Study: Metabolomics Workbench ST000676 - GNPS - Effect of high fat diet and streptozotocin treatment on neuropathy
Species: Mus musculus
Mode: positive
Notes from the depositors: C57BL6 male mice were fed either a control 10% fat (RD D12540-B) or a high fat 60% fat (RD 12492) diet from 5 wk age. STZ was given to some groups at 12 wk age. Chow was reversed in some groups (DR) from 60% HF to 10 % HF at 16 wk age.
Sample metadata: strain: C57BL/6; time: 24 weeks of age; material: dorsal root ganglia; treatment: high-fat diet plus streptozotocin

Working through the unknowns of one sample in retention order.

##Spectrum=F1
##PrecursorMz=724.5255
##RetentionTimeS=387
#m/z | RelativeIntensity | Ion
335.2582 | 22 | C21H35O3+
337.2738 | 215 | C21H37O3+
339.2896 | 198 | C21H39O3+
386.2444 | 110 | C20H37NO4P+
388.2606 | 119 | C20H39NO4P+
460.2863 | 16 | 
462.2968 | 19 | C23H45NO6P+
583.5049 | 176 | C39H67O3+
706.5165 | 20 | C41H73NO6P+ (H2O lost)
724.5286 | 999 | precursor
Annotation: A weak lead: PE O-36:5, C41H74NO7P, [M+H]+.

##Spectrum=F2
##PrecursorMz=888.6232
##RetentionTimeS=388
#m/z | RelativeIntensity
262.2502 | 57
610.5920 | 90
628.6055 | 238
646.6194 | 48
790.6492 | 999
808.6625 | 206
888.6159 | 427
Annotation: Composition C48H90NO11S+; not identified further.

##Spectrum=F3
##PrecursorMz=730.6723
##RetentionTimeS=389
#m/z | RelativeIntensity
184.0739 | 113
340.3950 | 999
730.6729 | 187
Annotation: Candidate ion formulas, none certain: C47H88NO4+ 0.34.

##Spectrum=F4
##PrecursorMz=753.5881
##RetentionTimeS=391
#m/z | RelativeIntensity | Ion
570.5194 | 159 | 
580.5374 | 61 | 
694.5127 | 298 | C38H74NNaO6P+ (C3H9N lost)
753.5851 | 999 | precursor
Annotation: Probably SM 36:1;O2, C41H83N2O6P, as [M+Na]+.

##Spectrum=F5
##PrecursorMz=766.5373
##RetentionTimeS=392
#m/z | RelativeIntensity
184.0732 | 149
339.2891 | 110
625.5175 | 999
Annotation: Composition C43H77NO8P+; not identified further.

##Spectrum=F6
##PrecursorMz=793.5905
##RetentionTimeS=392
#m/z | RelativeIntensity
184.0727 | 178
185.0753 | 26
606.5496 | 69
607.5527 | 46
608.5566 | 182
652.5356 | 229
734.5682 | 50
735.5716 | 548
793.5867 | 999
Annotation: Probably PC O-38:6, C46H82NO7P, as [M+H]+. What was isolated is the M+1 isotope of that ion.

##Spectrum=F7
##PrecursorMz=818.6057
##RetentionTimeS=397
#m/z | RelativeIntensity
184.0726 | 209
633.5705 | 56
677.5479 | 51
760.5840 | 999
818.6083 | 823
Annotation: Best ion formula, uncertain: C48H85NO7P+.

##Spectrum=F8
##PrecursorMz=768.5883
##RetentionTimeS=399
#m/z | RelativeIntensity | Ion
184.0732 | 183 | C5H15NO4P+
579.5328 | 29 | C37H71O4+
627.5320 | 259 | C41H71O4+
760.5848 | 21 | 
768.5850 | 999 | precursor
Annotation: C44H83NO7P+; most likely C44H82NO7P as [M+H]+. No structure assigned.

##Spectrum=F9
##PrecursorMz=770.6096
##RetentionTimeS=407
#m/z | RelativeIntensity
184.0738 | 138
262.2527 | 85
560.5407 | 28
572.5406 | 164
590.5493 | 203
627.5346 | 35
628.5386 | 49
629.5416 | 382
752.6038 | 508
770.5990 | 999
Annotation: Precursor loses H2O to 752.6038, C6H12O6 to 590.5493.

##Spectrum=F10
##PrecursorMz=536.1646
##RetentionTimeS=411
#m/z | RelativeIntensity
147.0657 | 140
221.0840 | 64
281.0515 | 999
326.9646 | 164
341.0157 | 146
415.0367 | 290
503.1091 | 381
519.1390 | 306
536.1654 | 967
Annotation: Likely siloxane background ion.

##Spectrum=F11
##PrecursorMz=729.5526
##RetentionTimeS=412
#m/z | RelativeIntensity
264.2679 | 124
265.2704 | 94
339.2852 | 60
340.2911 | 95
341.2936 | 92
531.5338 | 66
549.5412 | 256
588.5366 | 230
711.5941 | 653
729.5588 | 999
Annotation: Composition C40H78N2O7P+; not identified further. This ion alone may not settle the call.

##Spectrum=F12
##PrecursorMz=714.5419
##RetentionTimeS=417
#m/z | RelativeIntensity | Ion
325.2740 | 309 | C20H37O3+
339.2898 | 616 | C21H39O3+
376.2611 | 311 | C19H39NO4P+
390.2768 | 170 | 
462.2962 | 39 | C23H45NO6P+
573.5223 | 307 | C38H69O3+
696.5297 | 44 | C40H75NO6P+ (H2O lost)
714.5413 | 999 | precursor
Annotation: Best ion formula, uncertain: C40H77NO7P+.

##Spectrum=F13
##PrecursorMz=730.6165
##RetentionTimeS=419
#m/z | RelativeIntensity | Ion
284.2949 | 117 | C18H38NO+
532.5428 | 45 | C36H70NO+
550.5547 | 634 | C36H72NO2+
568.5652 | 999 | C36H74NO3+
730.6172 | 401 | precursor
Annotation: Probably HexCer 36:0;O2, C42H83NO8, as [M+H]+.

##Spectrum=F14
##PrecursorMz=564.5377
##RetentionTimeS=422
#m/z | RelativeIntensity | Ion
250.2544 | 41 | C17H32N+
262.2522 | 536 | C18H32N+
264.2679 | 40 | C18H34N+
280.2623 | 73 | C18H34NO+
528.5142 | 95 | C36H66NO+ (2 H2O lost)
546.5236 | 999 | C36H68NO2+ (H2O lost)
564.5383 | 319 | precursor
Annotation: A weak lead: Cer 36:2;O2, C36H69NO3, [M+H]+.

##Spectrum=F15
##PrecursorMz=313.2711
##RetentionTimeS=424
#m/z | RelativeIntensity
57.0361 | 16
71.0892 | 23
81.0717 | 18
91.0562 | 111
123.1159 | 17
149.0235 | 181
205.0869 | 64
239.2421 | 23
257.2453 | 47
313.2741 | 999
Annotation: Best ion formula, uncertain: C19H37O3+. Possibly formed in the source.

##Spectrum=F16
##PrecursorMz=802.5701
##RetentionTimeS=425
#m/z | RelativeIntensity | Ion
184.0730 | 574 | C5H15NO4P+
185.0740 | 105 | 
361.2758 | 74 | C23H37O3+
390.2780 | 398 | 
413.3034 | 782 | 
622.6157 | 72 | 
640.6172 | 69 | 
661.5548 | 361 | C45H73O3+
742.4903 | 88 | 
744.5882 | 999 | 
Annotation: Composition C47H81NO7P+; not identified further.

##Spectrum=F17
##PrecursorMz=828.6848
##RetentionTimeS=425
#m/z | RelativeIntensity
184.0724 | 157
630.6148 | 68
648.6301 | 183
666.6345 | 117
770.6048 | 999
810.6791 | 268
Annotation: Best ion formula, uncertain: C48H94NO9+. A better scan would help confirm this.

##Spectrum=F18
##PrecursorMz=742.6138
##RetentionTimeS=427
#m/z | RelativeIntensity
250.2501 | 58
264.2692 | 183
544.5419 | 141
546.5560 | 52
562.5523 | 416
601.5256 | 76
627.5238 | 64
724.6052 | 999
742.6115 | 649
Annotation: Precursor loses H2O to 724.6052, C6H12O6 to 562.5523. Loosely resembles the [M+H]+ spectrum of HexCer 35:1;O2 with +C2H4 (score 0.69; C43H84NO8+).

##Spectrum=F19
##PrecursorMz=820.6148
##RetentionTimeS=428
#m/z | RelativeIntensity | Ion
184.0736 | 161 | C5H15NO4P+
634.5828 | 12 | 
635.5848 | 64 | 
679.5633 | 95 | 
762.5965 | 276 | C46H83O6P+•
820.6168 | 999 | precursor
Annotation: Probably PC O-40:6, C48H86NO7P, as [M+H]+.

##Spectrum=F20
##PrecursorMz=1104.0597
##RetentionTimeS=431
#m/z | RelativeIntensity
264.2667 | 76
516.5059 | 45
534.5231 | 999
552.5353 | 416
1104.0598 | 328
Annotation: Best ion formula, uncertain: C70H139N2O6+. Some main peaks are unassigned, so the spectrum may be mixed.

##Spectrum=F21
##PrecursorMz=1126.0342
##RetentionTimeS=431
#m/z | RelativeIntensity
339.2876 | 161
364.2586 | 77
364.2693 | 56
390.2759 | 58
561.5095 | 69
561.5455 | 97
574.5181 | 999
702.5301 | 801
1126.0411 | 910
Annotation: Best ion formula, uncertain: C70H138N2NaO6+. This ion alone may not settle the call. Some main peaks are unassigned, so the spectrum may be mixed.

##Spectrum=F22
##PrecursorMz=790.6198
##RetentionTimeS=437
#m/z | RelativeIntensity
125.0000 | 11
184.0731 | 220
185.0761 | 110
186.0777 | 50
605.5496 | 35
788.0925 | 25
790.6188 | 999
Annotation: Probably PC 36:1, C44H86NO8P, as [M+H]+. What was isolated is the M+2 isotope of that ion.

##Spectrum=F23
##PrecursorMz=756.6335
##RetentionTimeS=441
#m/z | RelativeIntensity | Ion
252.2685 | 42 | C17H34N+
264.2678 | 241 | C18H34N+
282.2788 | 57 | C18H36NO+
546.5588 | 44 | C37H72NO+
558.5588 | 240 | C38H72NO+
560.5742 | 47 | C38H74NO+
576.5682 | 662 | C38H74NO2+
594.5797 | 109 | C38H76NO3+
738.6192 | 999 | 
756.6285 | 260 | precursor
Annotation: Composition C44H86NO8+; not identified further. Likely class: Sphingolipids.

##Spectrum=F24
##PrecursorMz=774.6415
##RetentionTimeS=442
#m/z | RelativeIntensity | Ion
184.0734 | 58 | 
284.2944 | 42 | C18H38NO+
576.5691 | 60 | C38H74NO2+
594.5797 | 579 | C38H76NO3+
612.5901 | 999 | C38H78NO4+
774.6409 | 469 | precursor
Annotation: Probably HexCer 38:0;O3, C44H87NO9, as [M+H]+.

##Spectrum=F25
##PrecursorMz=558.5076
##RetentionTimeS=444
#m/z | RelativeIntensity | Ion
264.2666 | 85 | 
285.2442 | 157 | C17H33O3+
313.2744 | 144 | C19H37O3+
523.4698 | 999 | C33H63O4+ (H2O + NH3 lost)
540.5257 | 55 | 
541.4046 | 97 | 
Annotation: Best ion formula, uncertain: C33H68NO5+.

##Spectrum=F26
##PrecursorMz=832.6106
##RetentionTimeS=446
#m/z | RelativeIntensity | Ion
184.0734 | 999 | C5H15NO4P+
185.0759 | 146 | 
647.5946 | 837 | C42H79O4+
774.6273 | 105 | 
Annotation: A weak lead: PS 39:1, C45H86NO10P, [M+H]+. A better scan would help confirm this.

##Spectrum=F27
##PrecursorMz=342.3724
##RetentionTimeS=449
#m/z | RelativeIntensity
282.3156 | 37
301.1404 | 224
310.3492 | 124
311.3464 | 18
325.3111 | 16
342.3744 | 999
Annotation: Best ion formula, uncertain: C22H48NO+.

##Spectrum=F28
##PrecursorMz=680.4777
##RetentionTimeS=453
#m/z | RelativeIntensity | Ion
383.1404 | 46 | C22H24O4P+
439.2018 | 99 | C26H32O4P+
495.2636 | 205 | C30H40O4P+
551.3259 | 298 | C34H48O4P+
607.3882 | 511 | C38H56O4P+ (C4H11N lost)
663.4512 | 999 | C42H64O4P+ (NH3 lost)
664.9394 | 53 | 
665.1401 | 59 | 
665.5282 | 59 | 
680.4788 | 100 | precursor
Annotation: Tentatively Tris(2,4-di-tert-butylphenyl)phosphate, CC(C)(C)c1ccc(OP(=O)(Oc2ccc(C(C)(C)C)cc2C(C)(C)C)Oc2ccc(C(C)(C)C)cc2C(C)(C)C)c(C(C)(C)C)c1 (C42H63O4P, [M+NH4]+). Likely class: Organic phosphoric acids and derivatives.
Ranked candidates for C42H63O4P [M+NH4]+: 0.60 Tris(2,4-di-tert-butylphenyl)phosphate, CC(C)(C)c1ccc(OP(=O)(Oc2ccc(C(C)(C)C)cc2C(C)(C)C)Oc2ccc(C(C)(C)C)cc2C(C)(C)C)c(C(C)(C)C)c1; 0.04 tris(3,5-ditert-butylphenyl) phosphate, CC(C)(C)c1cc(OP(=O)(Oc2cc(C(C)(C)C)cc(C(C)(C)C)c2)Oc2cc(C(C)(C)C)cc(C(C)(C)C)c2)cc(C(C)(C)C)c1; 0.36 none of these

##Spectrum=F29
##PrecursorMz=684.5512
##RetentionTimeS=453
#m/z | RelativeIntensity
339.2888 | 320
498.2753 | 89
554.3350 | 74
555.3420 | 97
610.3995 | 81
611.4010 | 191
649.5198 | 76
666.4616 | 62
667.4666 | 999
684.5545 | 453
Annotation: Best ion formula, uncertain: C43H74NO5+. Some main peaks are unassigned, so the spectrum may be mixed.

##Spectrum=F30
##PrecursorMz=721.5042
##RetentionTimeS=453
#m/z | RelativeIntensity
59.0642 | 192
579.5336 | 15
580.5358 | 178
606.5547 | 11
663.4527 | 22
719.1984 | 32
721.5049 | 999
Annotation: Best ion formula, uncertain: C44H70N2O4P+. This ion alone may not settle the call.

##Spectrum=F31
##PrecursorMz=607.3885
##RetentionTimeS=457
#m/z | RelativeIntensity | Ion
327.0784 | 59 | 
383.1393 | 105 | C22H24O4P+
439.2025 | 253 | C26H32O4P+
495.2652 | 682 | C30H40O4P+
551.3280 | 583 | C34H48O4P+ (C4H8 lost)
607.3896 | 999 | precursor
Annotation: C38H56O4P+; most likely C38H55O4P as [M+H]+. No structure assigned. A better scan would help confirm this.
Ranked candidates for C38H55O4P [M+H]+: 0.13 CC(C)(C)c1ccc(OP(=O)(Oc2ccc(C(C)(C)C)cc2C(C)(C)C)Oc2ccc(C(C)(C)C)cc2C(C)(C)C)cc1 (in silico); 0.03 (2-tert-butylphenyl) bis(2,4-ditert-butylphenyl) phosphate, CC(C)(C)c1ccc(OP(=O)(Oc2ccccc2C(C)(C)C)Oc2ccc(C(C)(C)C)cc2C(C)(C)C)c(C(C)(C)C)c1; 0.84 none of these

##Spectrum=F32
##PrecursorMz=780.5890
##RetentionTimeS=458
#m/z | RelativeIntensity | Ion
294.3151 | 66 | C20H40N+
307.2993 | 77 | C21H39O+
389.3033 | 999 | C25H41O3+
392.2908 | 774 | C20H43NO4P+
466.3278 | 42 | C23H49NO6P+
512.3109 | 153 | C27H47NO6P+
639.5679 | 572 | C43H75O3+
762.5748 | 84 | C45H81NO6P+ (H2O lost)
780.5847 | 892 | precursor
Annotation: A weak lead: PE O-40:5, C45H82NO7P, [M+H]+.

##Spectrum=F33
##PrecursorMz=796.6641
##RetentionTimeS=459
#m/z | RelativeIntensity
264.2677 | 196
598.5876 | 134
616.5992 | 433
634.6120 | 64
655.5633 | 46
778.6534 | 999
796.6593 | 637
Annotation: Precursor loses H2O to 778.6534, C6H12O6 to 616.5992.

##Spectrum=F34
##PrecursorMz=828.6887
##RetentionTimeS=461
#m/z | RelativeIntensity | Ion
184.0733 | 70 | 
264.2682 | 72 | C18H34N+
265.2713 | 61 | 
629.6052 | 63 | C39H81O5+
630.6058 | 317 | C38H80NO5+
647.6155 | 82 | C46H79O+
648.6237 | 559 | C46H80O+•
666.6371 | 764 | C42H84NO4+
768.5201 | 178 | 
810.6695 | 999 | 
Annotation: Composition C48H94NO9+; not identified further.
